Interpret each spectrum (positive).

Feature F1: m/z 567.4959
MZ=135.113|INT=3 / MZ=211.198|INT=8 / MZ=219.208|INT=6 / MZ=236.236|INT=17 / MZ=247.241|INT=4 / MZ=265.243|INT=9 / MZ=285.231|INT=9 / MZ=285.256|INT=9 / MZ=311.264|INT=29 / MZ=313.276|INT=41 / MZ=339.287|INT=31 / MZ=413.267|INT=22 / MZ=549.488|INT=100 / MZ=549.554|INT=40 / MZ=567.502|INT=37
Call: C35H67O5+; most likely C35H66O5 as [M+H]+. No structure assigned. Class: Glycerolipids. This scan alone may not settle the call. Estimated probability 0.93. RT = 7.5 min.
Assigned peaks: m/z 247.241 C18H31+ | m/z 285.256 C21H33+ | m/z 313.276 C19H37O3+ | m/z 339.287 C21H39O3+ | m/z 549.488 C35H65O4+ | m/z 567.502 C35H67O5+ (precursor)

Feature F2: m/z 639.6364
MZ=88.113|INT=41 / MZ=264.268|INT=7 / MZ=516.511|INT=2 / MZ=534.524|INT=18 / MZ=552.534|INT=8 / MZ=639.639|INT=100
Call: Low-mass fragments fit 88.113 C5H14N+. Ranked ion formulas (unconfirmed): C40H83N2O3+, score 0.19. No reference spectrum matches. RT = 7.1 min

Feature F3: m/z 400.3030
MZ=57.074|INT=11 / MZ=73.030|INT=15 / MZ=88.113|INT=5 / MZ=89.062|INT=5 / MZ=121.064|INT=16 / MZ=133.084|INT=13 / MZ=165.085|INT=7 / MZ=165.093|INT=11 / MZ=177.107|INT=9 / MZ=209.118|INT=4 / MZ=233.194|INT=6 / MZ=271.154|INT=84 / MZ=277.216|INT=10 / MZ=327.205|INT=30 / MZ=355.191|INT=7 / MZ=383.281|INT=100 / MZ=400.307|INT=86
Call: [M+NH4]+ of C22H38O5; a weak lead is Triton X-45(n=4), CC(C)(C)CC(C)(C)c1ccc(OCCOCCOCCOCCO)cc1 or something close to it. Class: Benzene and substituted derivatives. Estimated probability 0.52. RT = 6.7 min.
Chance of each structure for C22H38O5 [M+NH4]+: Triton X-45(n=4), CC(C)(C)CC(C)(C)c1ccc(OCCOCCOCCOCCO)cc1, p=0.38 | not listed, p=0.62
Assigned peaks: m/z 73.030 C3H5O2+ | m/z 121.064 C8H9O+ | m/z 271.154 C14H23O5+ | m/z 383.281 C22H39O5+ | m/z 400.307 C22H42NO5+ (precursor)

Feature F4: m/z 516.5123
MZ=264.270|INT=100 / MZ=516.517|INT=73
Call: Tentatively the lipid Cer 35:1;O2 (C35H69NO3, [M+H-2H2O]+). Estimated probability 0.67. RT = 7.1 min.
Assigned peaks: m/z 264.270 C18H34N+ | m/z 516.517 C35H66NO+ (precursor)

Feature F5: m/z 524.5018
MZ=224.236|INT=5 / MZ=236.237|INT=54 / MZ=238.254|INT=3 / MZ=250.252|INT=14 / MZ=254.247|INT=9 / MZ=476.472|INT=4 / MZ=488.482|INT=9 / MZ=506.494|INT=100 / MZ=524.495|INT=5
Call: Probably Cer 33:1;O2, C33H65NO3, as [M+H]+. Estimated probability 0.79. RT = 6.5 min.
Assigned peaks: m/z 224.236 C15H30N+ | m/z 236.237 C16H30N+ | m/z 250.252 C17H32N+ | m/z 254.247 C16H32NO+ | m/z 488.482 C33H62NO+ | m/z 506.494 C33H64NO2+

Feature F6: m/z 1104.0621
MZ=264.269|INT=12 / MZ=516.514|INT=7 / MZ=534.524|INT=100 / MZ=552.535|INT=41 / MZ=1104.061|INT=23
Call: Ion formula probably C70H139N2O6+. Much of the strong signal is not assigned to this ion. RT = 7.1 min

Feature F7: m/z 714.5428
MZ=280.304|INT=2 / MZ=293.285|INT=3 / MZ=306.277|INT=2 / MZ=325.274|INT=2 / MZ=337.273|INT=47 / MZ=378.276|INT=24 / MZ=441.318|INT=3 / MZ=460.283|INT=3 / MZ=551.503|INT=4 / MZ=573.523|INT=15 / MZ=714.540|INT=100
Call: Ion formula probably C40H77NO7P+. RT = 7.0 min.
Assigned peaks: m/z 293.285 C20H37O+ | m/z 325.274 C20H37O3+ | m/z 337.273 C21H37O3+ | m/z 378.276 C19H41NO4P+ | m/z 460.283 C23H43NO6P+ | m/z 551.503 C35H67O4+ | m/z 573.523 C38H69O3+ | m/z 714.540 C40H77NO7P+ (precursor)

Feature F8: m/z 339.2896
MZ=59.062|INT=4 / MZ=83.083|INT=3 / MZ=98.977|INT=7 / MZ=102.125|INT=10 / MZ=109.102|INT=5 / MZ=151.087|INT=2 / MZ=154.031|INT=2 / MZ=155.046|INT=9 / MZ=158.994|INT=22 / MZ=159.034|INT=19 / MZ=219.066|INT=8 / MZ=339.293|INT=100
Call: Ion formula probably C21H39O3+. Possibly formed in the source. RT = 7.5 min

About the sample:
Source: Homo sapiens
Treatment: before acute exercise
Material: subcutaneous adipose tissue
Method: QTOF positive mode
Data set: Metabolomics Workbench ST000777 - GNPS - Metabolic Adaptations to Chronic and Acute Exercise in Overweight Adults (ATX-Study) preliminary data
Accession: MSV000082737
